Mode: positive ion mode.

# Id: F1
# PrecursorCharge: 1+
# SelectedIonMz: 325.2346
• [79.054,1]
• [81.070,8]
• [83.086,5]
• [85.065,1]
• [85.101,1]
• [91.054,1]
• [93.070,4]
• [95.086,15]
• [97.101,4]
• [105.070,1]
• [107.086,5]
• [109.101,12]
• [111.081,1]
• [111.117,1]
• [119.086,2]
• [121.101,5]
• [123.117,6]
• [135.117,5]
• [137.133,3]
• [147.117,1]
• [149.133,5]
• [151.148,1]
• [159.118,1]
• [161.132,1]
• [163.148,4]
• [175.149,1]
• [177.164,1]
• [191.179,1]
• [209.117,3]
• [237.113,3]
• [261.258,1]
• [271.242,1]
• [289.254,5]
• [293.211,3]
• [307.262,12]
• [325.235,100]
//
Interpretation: Low-mass fragments fit 109.101 C8H13+, 95.086 C7H11+, 81.070 C6H9+. Elutes at 340 s.

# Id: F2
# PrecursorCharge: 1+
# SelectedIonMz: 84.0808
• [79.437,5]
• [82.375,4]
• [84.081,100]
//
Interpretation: Ion formula probably C5H10N+. A better scan would help confirm this. Elutes at 341 s.

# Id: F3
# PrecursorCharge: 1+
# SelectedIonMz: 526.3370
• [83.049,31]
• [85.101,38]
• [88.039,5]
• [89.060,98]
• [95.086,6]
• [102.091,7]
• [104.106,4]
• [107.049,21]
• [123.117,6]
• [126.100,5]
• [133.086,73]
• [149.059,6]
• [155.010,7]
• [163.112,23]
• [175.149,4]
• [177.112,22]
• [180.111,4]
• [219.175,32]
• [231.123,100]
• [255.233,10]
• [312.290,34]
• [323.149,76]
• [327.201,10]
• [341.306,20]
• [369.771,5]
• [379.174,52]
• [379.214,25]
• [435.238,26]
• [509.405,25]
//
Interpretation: Ion formula probably C28H48NO8+. A better scan would help confirm this. (p = 0.78). Elutes at 341 s.

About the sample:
Organism or sample type: Homo sapiens
MS platform: Q Exactive
Sample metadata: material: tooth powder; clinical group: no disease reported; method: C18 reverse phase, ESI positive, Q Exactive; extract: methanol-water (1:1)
Data set: phase2 1000 teeth
